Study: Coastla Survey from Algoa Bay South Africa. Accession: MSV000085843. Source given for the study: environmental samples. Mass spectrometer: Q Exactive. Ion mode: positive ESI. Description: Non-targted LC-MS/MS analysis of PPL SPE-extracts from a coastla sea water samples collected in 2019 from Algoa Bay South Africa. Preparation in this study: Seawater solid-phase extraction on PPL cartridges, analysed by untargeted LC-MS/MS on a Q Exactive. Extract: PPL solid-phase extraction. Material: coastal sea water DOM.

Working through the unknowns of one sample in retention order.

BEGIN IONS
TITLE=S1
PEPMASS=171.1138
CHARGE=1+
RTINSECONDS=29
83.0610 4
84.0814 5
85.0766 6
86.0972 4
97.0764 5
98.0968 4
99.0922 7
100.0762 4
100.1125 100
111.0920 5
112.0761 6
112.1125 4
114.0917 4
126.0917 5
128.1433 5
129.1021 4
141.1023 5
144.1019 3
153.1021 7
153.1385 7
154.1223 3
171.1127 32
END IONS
Low-mass fragments fit 153.1021 C8H13N2O+, 141.1023 C7H13N2O+, 126.0917 C7H12NO+, 112.0761 C6H10NO+, 100.1125 C6H14N+, 99.0922 C5H11N2+, 85.0766 C4H9N2+.

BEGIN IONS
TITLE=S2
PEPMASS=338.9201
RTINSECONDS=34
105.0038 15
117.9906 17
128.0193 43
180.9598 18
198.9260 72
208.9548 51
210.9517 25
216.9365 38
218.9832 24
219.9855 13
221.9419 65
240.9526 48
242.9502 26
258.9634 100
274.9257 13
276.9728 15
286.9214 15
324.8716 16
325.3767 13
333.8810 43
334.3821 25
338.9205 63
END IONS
Likely inorganic or metal-containing ion. Estimated probability 0.65.

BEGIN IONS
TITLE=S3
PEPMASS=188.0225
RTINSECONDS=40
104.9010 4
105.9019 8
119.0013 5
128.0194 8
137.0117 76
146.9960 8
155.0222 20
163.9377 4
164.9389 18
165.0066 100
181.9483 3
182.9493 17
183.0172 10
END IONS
Probably not a sample metabolite as such: calcium adduct ion, CaC5H10NO4+. Estimated probability 0.95.

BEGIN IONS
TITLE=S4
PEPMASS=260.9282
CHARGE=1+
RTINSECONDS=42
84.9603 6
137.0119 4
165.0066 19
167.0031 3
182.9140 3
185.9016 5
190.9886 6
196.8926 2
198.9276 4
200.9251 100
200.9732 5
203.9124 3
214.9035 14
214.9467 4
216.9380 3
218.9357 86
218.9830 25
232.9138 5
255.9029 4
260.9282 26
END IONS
Likely inorganic or metal-containing ion. Estimated probability 0.80.

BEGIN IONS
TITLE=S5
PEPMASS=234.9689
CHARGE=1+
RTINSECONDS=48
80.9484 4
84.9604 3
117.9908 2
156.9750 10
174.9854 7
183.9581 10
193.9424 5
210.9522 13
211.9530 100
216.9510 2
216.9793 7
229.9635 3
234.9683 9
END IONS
Likely inorganic or metal-containing ion. Estimated probability 0.80.

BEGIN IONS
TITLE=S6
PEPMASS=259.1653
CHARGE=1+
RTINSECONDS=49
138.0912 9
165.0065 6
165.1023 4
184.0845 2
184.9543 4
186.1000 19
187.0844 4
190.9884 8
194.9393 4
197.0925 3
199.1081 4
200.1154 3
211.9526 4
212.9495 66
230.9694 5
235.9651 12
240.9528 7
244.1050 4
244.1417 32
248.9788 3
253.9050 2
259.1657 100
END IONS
Low-mass fragments fit 138.0912 C8H12NO+.

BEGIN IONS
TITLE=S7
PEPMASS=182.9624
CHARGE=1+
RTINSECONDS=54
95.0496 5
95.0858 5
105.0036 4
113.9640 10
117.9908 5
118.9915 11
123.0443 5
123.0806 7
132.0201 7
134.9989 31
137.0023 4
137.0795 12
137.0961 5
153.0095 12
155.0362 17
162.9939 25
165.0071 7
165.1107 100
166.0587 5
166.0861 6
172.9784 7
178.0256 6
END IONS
Unknown.

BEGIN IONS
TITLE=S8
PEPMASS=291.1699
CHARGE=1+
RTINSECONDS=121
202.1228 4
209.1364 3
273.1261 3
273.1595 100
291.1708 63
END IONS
[M+H]+ of C16H22N2O3; a weak lead is Procaterol, CCC(NC(C)C)C(O)c1ccc(O)c2nc(O)ccc12 or something close to it. Estimated probability 0.62.
Candidates for C16H22N2O3 [M+H]+, with the chance of each: Procaterol, CCC(NC(C)C)C(O)c1ccc(O)c2nc(O)ccc12 (0.39); CC1CC23NC4CCN2C(=O)CCC32C(CC(=O)C42)C1O (in silico) (0.03); not listed (0.58)
Peak assignments: m/z 273.1595 C16H21N2O2+; m/z 291.1708 C16H23N2O3+ (precursor)

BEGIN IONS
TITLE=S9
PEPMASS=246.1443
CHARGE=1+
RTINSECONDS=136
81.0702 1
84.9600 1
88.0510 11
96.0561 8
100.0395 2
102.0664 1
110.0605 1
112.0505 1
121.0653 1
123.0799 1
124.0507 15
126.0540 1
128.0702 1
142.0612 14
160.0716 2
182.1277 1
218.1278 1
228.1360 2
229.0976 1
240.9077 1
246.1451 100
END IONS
Ranked ion formulas (unconfirmed): C10H20N3O4+ 0.85. The first would be C10H19N3O4 as [M+H]+. If C10H20N3O4+: peaks explained: 160.0716 C5H10N3O3+, 142.0612 C5H8N3O2+, 128.0702 C6H10NO2+, 124.0507 C5H6N3O+, 123.0799 C8H11O+, 121.0653 C8H9O+, 112.0505 C4H6N3O+, 110.0605 C6H8NO+, 102.0664 C3H8N3O+, 100.0395 C4H6NO2+, 96.0561 C4H6N3+, 81.0702 C6H9+.

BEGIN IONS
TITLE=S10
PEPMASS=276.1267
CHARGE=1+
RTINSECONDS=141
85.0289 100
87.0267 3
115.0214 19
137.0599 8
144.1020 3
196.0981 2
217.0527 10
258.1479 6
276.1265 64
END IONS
Best ion formula, uncertain: C12H22NO4S+. Estimated probability 0.88.
Peak assignments: m/z 85.0289 C4H5O2+; m/z 115.0214 C5H7OS+; m/z 137.0599 C8H9O2+; m/z 217.0527 C9H13O4S+; m/z 276.1265 C12H22NO4S+ (precursor)

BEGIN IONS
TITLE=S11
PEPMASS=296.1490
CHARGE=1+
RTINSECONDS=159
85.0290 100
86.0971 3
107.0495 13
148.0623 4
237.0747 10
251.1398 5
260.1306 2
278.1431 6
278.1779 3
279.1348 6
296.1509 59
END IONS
Best ion formula, uncertain: C15H22NO5+. The call may need more than this one scan. Estimated probability 0.78.
Peak assignments: m/z 85.0290 C4H5O2+; m/z 107.0495 C7H7O+; m/z 296.1509 C15H22NO5+ (precursor)

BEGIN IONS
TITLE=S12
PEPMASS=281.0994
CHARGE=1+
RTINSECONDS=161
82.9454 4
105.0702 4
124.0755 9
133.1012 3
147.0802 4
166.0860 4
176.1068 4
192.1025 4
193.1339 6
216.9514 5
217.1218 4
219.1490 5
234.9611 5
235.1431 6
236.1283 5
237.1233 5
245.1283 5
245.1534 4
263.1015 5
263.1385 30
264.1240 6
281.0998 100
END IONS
Best ion formula, uncertain: C12H18NaO6+. The call may need more than this one scan.

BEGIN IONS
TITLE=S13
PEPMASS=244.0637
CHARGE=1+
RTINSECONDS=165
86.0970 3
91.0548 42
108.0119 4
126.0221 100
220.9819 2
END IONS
Tentatively phenylacetyltaurine, O=C(Cc1ccccc1)NCCS(=O)(=O)O (C10H13NO4S, [M+H]+). Estimated probability 0.67.
Candidates for C10H13NO4S [M+H]+, with the chance of each: phenylacetyltaurine, O=C(Cc1ccccc1)NCCS(=O)(=O)O (0.67); not listed (0.33)
Peak assignments: m/z 91.0548 C7H7+; m/z 108.0119 C2H6NO2S+; m/z 126.0221 C2H8NO3S+

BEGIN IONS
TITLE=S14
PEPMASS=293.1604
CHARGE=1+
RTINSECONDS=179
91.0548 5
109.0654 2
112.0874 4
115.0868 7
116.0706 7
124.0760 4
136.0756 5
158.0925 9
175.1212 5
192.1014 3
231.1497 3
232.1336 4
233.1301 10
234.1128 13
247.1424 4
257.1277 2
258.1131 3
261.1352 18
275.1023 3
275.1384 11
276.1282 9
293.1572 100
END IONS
Precursor loses CH4O to 261.1352. Low-mass fragments fit 158.0925 C6H12N3O2+, 136.0756 C8H10NO+, 124.0760 C7H10NO+, 116.0706 C5H10NO2+, 115.0868 C5H11N2O+, 112.0874 C5H10N3+, 91.0548 C7H7+. Commonly read as 136.0756 (tyrosine immonium), 91.0548 (benzyl or tropylium), though other structures fit.

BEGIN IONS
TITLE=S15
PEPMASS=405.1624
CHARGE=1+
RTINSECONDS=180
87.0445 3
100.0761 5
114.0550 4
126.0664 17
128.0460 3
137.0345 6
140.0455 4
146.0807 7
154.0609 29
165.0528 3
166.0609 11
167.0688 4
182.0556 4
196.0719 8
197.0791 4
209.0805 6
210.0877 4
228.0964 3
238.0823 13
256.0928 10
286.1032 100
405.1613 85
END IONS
Low-mass fragments fit 166.0609 C7H8N3O2+, 154.0609 C6H8N3O2+, 126.0664 C5H8N3O+, 100.0761 C5H10NO+. Ranked ion formulas (unconfirmed): C16H21N8O5+ 0.49.
